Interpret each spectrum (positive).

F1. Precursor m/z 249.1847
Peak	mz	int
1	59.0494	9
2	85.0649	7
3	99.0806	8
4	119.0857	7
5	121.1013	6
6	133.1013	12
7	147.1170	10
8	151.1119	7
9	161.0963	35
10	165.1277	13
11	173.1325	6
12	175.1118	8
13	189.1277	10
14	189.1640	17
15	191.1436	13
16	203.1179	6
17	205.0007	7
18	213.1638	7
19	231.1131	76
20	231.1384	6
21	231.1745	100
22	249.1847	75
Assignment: C16H25O2+; most likely C16H24O2 as [M+H]+. No structure assigned. RT = 578 s.
Fragment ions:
249.1847: C16H25O2+ precursor
231.1745: C16H23O+ loss of H2O
213.1638: C16H21+ loss of 2 H2O
191.1436: C13H19O+ loss of C3H6O
189.1640: C14H21+ loss of C2H4O2
189.1277: C13H17O+ loss of C3H8O
175.1118: C12H15O+ loss of C4H10O
173.1325: C13H17+ loss of C3H8O2
165.1277: C11H17O+ loss of C5H8O
161.0963: C11H13O+ loss of C5H12O
151.1119: C10H15O+ loss of C6H10O
147.1170: C11H15+
133.1013: C10H13+
121.1013: C9H13+
119.0857: C9H11+
99.0806: C6H11O+
85.0649: C5H9O+
59.0494: C3H7O+

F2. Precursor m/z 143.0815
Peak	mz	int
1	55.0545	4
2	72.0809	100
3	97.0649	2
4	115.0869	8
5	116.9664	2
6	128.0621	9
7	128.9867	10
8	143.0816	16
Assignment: C6H11N2O2+; most likely C6H10N2O2 as [M+H]+. No structure assigned. RT = 444 s.
Fragment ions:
143.0816: C6H11N2O2+ precursor
115.0869: C5H11N2O+ loss of CO
72.0809: C4H10N+ loss of C2HNO2
55.0545: C4H7+ loss of C2H4N2O2

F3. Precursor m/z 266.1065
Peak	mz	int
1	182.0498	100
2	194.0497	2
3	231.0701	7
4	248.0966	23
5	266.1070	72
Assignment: Likely CSc1nc(NCC=C(C)CO)c2[nH]cnc2n1 (C11H15N5OS, [M+H]+). Likely class: Imidazopyrimidines. RT = 864 s.
Candidates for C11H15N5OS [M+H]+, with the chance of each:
80% CSc1nc(NCC=C(C)CO)c2[nH]cnc2n1
20% not listed
Fragment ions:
266.1070: C11H16N5OS+ precursor
248.0966: C11H14N5S+ loss of H2O
231.0701: C11H11N4S+ loss of H2O + NH3
182.0498: C6H8N5S+ (*Nc1nc(SC)nc2nc[nH]c12)

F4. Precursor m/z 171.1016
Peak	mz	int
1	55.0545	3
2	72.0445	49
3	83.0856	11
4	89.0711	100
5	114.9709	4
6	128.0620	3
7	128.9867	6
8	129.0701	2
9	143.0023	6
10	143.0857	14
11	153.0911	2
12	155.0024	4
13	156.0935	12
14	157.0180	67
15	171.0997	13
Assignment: Best ion formula, uncertain: C9H15O3+. This ion alone may not settle the call. RT = 838 s

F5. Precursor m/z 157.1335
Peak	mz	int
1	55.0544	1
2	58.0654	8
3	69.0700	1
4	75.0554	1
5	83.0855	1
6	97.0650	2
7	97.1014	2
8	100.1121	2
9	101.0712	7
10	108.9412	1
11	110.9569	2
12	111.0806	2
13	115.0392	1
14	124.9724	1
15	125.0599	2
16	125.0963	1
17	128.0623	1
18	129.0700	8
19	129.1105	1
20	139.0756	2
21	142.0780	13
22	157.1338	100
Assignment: Best ion formula, uncertain: C8H17N2O+. RT = 836 s

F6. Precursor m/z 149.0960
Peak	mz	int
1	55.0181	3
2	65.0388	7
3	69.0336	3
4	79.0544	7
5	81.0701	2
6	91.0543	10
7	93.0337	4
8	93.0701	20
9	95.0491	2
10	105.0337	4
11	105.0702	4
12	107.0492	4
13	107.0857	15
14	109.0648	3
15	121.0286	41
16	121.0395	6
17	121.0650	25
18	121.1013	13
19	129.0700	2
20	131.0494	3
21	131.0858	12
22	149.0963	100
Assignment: Composition C10H13O+; not identified further. RT = 771 s.
Fragment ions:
149.0963: C10H13O+ precursor
131.0858: C10H11+ loss of H2O
121.1013: C9H13+ loss of CO
121.0650: C8H9O+ loss of C2H4
109.0648: C7H9O+ loss of C3H4
107.0857: C8H11+ loss of C2H2O
107.0492: C7H7O+ loss of C3H6
105.0702: C8H9+ loss of C2H4O
105.0337: C7H5O+ loss of C3H8
95.0491: C6H7O+ loss of C4H6
93.0701: C7H9+ loss of C3H4O
93.0337: C6H5O+ loss of C4H8
91.0543: C7H7+ loss of C3H6O
81.0701: C6H9+ loss of C4H4O
79.0544: C6H7+ loss of C4H6O
69.0336: C4H5O+ loss of C6H8
65.0388: C5H5+ loss of C5H8O
55.0181: C3H3O+ loss of C7H10

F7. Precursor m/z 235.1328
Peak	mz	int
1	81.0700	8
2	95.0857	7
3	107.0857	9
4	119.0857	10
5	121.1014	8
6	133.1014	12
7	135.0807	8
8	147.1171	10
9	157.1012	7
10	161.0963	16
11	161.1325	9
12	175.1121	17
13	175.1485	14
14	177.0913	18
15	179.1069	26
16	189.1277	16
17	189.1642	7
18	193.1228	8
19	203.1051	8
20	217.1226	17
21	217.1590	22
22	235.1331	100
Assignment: C14H19O3+; most likely C14H18O3 as [M+H]+. No structure assigned. RT = 945 s.
Fragment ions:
235.1331: C14H19O3+ precursor
217.1226: C14H17O2+ loss of H2O
193.1228: C12H17O2+ loss of C2H2O
189.1277: C13H17O+ loss of CH2O2
179.1069: C11H15O2+ loss of C3H4O
177.0913: C11H13O2+ loss of C3H6O
175.1121: C12H15O+ loss of C2H4O2
161.1325: C12H17+ loss of C2H2O3
161.0963: C11H13O+ loss of C3H6O2
157.1012: C12H13+ loss of C2H6O3
147.1171: C11H15+ loss of C3H4O3
135.0807: C9H11O+
133.1014: C10H13+
121.1014: C9H13+
119.0857: C9H11+
107.0857: C8H11+
95.0857: C7H11+
81.0700: C6H9+

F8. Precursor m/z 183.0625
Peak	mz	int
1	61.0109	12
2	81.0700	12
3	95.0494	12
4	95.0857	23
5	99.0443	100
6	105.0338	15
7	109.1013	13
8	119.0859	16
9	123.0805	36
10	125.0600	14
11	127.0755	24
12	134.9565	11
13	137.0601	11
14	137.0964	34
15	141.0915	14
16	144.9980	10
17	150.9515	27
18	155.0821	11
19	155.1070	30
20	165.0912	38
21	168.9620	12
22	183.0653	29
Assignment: Small ions: 127.0755 C7H11O2+, 99.0443 C5H7O2+, 81.0700 C6H9+. RT = 630 s

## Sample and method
Mass spectrometer: Q Exactive HF
Extract: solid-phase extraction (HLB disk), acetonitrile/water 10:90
Method: LC-HRMS Q Exactive HF, positive mode
Material: river surface water
Setting: river, Luxembourg monitoring
Title: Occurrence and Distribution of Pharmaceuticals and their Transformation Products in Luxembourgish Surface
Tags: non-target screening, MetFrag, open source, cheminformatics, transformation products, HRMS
